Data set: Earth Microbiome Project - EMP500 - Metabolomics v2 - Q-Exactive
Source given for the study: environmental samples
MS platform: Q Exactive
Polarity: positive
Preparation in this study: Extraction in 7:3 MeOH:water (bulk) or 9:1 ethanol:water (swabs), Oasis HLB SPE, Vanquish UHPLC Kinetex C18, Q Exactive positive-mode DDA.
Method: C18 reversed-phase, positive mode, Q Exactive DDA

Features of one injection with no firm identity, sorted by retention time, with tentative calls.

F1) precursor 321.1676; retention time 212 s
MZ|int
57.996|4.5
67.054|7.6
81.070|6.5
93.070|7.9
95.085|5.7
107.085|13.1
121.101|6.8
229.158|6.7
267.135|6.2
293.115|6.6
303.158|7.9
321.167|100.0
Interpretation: Tentative composition C16H26NaO5+. Another ion of the same compound would help confirm this.
Fragment ions: 67.054 = C5H7+; 81.070 = C6H9+; 93.070 = C7H9+; 95.085 = C7H11+; 107.085 = C8H11+; 229.158 = C16H21O+ loss of H5NaO4; 321.167 = precursor

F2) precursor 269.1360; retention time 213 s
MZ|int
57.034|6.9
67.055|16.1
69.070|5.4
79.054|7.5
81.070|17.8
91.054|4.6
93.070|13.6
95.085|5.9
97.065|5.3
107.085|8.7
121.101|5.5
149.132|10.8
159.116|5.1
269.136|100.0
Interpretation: Ranked ion formulas (unconfirmed): C18H21S+ 0.14. Small ions: 159.116 C12H15+, 149.132 C11H17+, 107.085 C8H11+, 97.065 C6H9O+, 95.085 C7H11+, 93.070 C7H9+, 91.054 C7H7+, 81.070 C6H9+, 79.054 C6H7+, 69.070 C5H9+, 67.055 C5H7+, 57.034 C3H5O+. Commonly read as 91.054 (benzyl or tropylium), though other structures fit.

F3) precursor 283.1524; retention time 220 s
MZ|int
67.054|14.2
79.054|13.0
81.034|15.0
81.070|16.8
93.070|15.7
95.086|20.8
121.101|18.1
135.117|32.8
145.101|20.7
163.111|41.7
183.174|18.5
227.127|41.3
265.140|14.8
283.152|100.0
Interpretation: Small ions: 163.111 C11H15O+, 95.086 C7H11+, 93.070 C7H9+, 81.070 C6H9+, 81.034 C5H5O+, 79.054 C6H7+, 67.054 C5H7+.

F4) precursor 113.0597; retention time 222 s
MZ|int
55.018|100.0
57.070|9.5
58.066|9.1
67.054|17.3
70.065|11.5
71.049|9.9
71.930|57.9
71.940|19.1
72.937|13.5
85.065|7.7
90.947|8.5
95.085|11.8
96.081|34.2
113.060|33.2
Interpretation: Precursor loses CH2O2 to 67.054. Small ions: 85.065 C5H9O+, 71.049 C4H7O+, 67.054 C5H7+, 57.070 C4H9+, 55.018 C3H3O+.

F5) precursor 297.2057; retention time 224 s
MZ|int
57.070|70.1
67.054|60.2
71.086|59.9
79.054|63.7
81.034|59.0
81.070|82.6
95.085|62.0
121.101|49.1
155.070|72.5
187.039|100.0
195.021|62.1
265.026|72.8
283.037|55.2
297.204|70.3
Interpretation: Tentative composition C17H29O4+.
Fragment ions: 57.070 = C4H9+; 67.054 = C5H7+; 71.086 = C5H11+; 79.054 = C6H7+; 81.034 = C5H5O+; 81.070 = C6H9+; 95.085 = C7H11+; 155.070 = C8H11O3+; 297.204 = precursor

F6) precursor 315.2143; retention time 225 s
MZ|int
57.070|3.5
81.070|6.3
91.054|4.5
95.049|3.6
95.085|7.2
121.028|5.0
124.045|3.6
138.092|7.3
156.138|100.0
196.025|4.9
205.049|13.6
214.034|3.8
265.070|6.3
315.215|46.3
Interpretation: Small ions: 156.138 C9H18NO+, 138.092 C8H12NO+, 95.085 C7H11+, 81.070 C6H9+.

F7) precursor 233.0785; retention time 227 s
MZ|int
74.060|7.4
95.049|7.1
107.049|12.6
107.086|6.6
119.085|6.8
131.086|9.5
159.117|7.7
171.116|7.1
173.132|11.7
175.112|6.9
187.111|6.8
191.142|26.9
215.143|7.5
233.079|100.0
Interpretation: Composition C11H14NaO4+; not identified further. Another ion of the same compound would help confirm this.

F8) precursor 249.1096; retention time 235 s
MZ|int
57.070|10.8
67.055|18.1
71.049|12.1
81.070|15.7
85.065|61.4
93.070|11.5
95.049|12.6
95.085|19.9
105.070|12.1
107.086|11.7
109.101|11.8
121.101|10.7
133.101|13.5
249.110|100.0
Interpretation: Likely formula C12H18O4 ([M+Na]+, ion C12H18NaO4+). Another ion of the same compound would help confirm this.
Fragment ions: 57.070 = C4H9+; 67.055 = C5H7+; 71.049 = C4H7O+; 81.070 = C6H9+; 85.065 = C5H9O+; 93.070 = C7H9+; 95.049 = C6H7O+; 95.085 = C7H11+; 105.070 = C8H9+; 107.086 = C8H11+; 109.101 = C8H13+; 249.110 = precursor

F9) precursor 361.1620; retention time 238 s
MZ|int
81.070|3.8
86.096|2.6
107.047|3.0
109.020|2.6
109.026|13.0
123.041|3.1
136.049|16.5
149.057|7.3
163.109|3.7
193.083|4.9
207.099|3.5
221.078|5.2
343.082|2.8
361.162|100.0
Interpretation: Small ions: 86.096 C5H12N+, 81.070 C6H9+. Commonly read as 86.096 (leucine or isoleucine immonium), though other structures fit.

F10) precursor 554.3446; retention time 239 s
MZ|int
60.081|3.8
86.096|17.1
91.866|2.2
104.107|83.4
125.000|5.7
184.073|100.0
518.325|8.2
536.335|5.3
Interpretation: Tentatively the lipid PC 18:0;O (C26H52NO9P, [M+H]+).
Fragment ions: 86.096 = C5H12N+; 104.107 = C5H14NO+; 125.000 = C2H6O4P+; 184.073 = C5H15NO4P+; 518.325 = C26H49NO7P+ loss of 2 H2O; 536.335 = C26H51NO8P+ loss of H2O

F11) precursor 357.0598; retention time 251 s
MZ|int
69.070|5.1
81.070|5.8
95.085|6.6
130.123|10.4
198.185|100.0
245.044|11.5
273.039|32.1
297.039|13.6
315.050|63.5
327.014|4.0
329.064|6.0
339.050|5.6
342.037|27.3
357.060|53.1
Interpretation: Likely formula C18H12O8 ([M+H]+, ion C18H13O8+).
Fragment ions: 245.044 = C13H9O5+; 273.039 = C14H9O6+ loss of C4H4O2; 297.039 = C16H9O6+ loss of C2H4O2; 315.050 = C16H11O7+ loss of C2H2O; 329.064 = C17H13O7+ loss of CO; 339.050 = C18H11O7+ loss of H2O; 342.037 = C17H10O8+•; 357.060 = precursor

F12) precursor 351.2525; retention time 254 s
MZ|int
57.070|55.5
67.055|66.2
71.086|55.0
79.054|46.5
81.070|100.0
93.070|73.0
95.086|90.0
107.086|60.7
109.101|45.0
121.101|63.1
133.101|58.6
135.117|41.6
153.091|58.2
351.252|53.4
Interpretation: Tentatively the lipid MG 18:3;O (C21H36O5, [M+H-H2O]+).
Fragment ions: 57.070 = C4H9+; 67.055 = C5H7+; 71.086 = C5H11+; 79.054 = C6H7+; 81.070 = C6H9+; 93.070 = C7H9+; 95.086 = C7H11+; 107.086 = C8H11+; 109.101 = C8H13+; 153.091 = C9H13O2+; 351.252 = precursor

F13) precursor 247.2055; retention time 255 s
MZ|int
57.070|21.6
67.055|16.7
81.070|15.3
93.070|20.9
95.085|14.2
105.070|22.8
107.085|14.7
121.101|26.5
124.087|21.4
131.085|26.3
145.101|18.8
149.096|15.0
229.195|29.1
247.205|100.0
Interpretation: Tentatively the lipid FA 17:3 (C17H28O2, [M+H-H2O]+).
Fragment ions: 57.070 = C4H9+; 67.055 = C5H7+; 81.070 = C6H9+; 93.070 = C7H9+; 95.085 = C7H11+; 105.070 = C8H9+; 107.085 = C8H11+; 149.096 = C10H13O+ loss of C7H14; 229.195 = C17H25+ loss of H2O; 247.205 = precursor

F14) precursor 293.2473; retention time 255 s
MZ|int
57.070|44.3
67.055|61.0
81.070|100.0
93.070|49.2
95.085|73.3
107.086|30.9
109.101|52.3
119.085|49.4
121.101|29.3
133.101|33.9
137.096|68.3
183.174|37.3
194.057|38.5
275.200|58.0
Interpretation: Tentatively the lipid FA 18:3 methyl ester (C19H32O2, [M+H]+).
Fragment ions: 57.070 = C4H9+; 67.055 = C5H7+; 81.070 = C6H9+; 93.070 = C7H9+; 95.085 = C7H11+; 107.086 = C8H11+; 109.101 = C8H13+; 119.085 = C9H11+; 137.096 = C9H13O+; 183.174 = C12H23O+

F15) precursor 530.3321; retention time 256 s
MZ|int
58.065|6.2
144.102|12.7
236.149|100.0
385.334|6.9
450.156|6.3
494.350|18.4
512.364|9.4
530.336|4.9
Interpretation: Tentative composition C27H48NO9+.
Fragment ions: 58.065 = C3H8N+; 144.102 = C7H14NO2+; 236.149 = C10H22NO5+; 530.336 = precursor
